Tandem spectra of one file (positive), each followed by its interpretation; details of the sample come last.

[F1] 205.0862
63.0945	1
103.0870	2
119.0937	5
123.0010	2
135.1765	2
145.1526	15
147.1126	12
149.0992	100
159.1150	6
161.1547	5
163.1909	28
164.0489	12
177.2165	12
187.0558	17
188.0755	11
Ion formula probably C12H13O3+. A better scan would help confirm this. Some main peaks are unassigned, so the spectrum may be mixed. It comes off at 32.8 min.

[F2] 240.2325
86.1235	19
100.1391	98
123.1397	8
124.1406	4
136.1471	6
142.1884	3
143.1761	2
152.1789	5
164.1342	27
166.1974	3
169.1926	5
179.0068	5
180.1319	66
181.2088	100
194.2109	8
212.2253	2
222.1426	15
Ion formula probably C15H30NO+. A better scan would help confirm this. It comes off at 32.8 min.

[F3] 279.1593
117.9699	1
149.0237	100	C8H5O3+
183.8959	1
279.1552	6
Ion C16H23O4+, likely [M+H]+ of C16H22O4; structure open. It comes off at 32.9 min.
Structure candidates for C16H22O4 [M+H]+, most likely first: Dibutyl phthalate, CCCCOC(=O)c1ccccc1C(=O)OCCCC 30%; Diisobutyl phthalate, CC(C)COC(=O)c1ccccc1C(=O)OCC(C)C 5%; Octyl hydrogen phthalate, CCCCCCCCOC(=O)c1ccccc1C(=O)O 5%; not listed 60%

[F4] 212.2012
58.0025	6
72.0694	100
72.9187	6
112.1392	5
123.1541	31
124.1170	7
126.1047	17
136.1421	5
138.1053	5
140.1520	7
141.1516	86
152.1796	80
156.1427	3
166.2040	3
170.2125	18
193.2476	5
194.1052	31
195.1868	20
Ion formula probably C13H26NO+. It comes off at 33.0 min.

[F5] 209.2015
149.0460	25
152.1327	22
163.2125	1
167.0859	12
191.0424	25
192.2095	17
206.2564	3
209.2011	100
Ion formula probably C13H25N2+. A better scan would help confirm this. It comes off at 33.1 min.

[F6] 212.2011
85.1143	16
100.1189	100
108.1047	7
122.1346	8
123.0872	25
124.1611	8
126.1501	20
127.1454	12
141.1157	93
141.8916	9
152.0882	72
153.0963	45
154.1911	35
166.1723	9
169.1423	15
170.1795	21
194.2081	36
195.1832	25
Ion formula probably C13H26NO+. A better scan would help confirm this. It comes off at 33.2 min.

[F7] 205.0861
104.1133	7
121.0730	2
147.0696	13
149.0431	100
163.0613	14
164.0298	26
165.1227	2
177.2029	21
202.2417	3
Likely siloxane background ion. A better scan would help confirm this. It comes off at 33.2 min.

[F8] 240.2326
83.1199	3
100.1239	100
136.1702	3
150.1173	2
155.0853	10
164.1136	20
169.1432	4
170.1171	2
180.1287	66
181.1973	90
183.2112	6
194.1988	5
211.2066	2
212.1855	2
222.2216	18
Ion formula probably C15H30NO+. A better scan would help confirm this. It comes off at 33.2 min.

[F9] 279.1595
149.0237	100	C8H5O3+
179.2110	1
219.1858	2
225.0238	2
279.1557	6
Ion C16H23O4+, likely [M+H]+ of C16H22O4; structure open. It comes off at 33.2 min.
Structure candidates for C16H22O4 [M+H]+, most likely first: Dibutyl phthalate, CCCCOC(=O)c1ccccc1C(=O)OCCCC 31%; Diisobutyl phthalate, CC(C)COC(=O)c1ccccc1C(=O)OCC(C)C 7%; Octyl hydrogen phthalate, CCCCCCCCOC(=O)c1ccccc1C(=O)O 6%; not listed 56%

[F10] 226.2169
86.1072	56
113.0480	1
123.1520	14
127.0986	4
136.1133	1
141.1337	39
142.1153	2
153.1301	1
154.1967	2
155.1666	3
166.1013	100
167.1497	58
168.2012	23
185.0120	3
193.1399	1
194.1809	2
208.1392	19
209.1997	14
Ion formula probably C14H28NO+. A better scan would help confirm this. It comes off at 33.3 min.

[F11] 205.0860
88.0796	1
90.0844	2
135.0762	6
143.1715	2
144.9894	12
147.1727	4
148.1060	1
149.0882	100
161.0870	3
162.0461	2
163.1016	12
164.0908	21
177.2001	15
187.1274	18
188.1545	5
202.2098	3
Ion formula probably C12H13O3+. A better scan would help confirm this. Some main peaks are unassigned, so the spectrum may be mixed. It comes off at 33.4 min.

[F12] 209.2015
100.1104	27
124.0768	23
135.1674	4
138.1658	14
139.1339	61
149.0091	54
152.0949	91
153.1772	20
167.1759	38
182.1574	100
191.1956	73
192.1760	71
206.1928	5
Ion formula probably C13H25N2+. A better scan would help confirm this. It comes off at 33.5 min.

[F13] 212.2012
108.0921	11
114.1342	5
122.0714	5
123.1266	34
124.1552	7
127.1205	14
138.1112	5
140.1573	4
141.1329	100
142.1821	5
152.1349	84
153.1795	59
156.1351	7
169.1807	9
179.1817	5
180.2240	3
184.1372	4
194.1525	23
Ion formula probably C13H26NO+. A better scan would help confirm this. It comes off at 33.5 min.

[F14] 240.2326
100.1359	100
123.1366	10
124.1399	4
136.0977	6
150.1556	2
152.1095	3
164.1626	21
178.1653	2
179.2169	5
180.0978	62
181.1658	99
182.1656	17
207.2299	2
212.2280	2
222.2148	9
Ion formula probably C15H30NO+. A better scan would help confirm this. It comes off at 33.6 min.

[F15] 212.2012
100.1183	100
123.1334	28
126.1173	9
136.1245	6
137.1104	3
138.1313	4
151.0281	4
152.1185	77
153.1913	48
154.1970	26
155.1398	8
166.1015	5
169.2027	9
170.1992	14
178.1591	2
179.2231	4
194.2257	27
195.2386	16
Ion formula probably C13H26NO+. A better scan would help confirm this. It comes off at 33.7 min.

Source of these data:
Organism: Homo sapiens
Acquired on: LTQ Velos ETD
Sample metadata: clinical group: reference population, no known metabolic disease; method: LC-MS/MS lipidomics, positive mode; material: cerebrospinal fluid
Study: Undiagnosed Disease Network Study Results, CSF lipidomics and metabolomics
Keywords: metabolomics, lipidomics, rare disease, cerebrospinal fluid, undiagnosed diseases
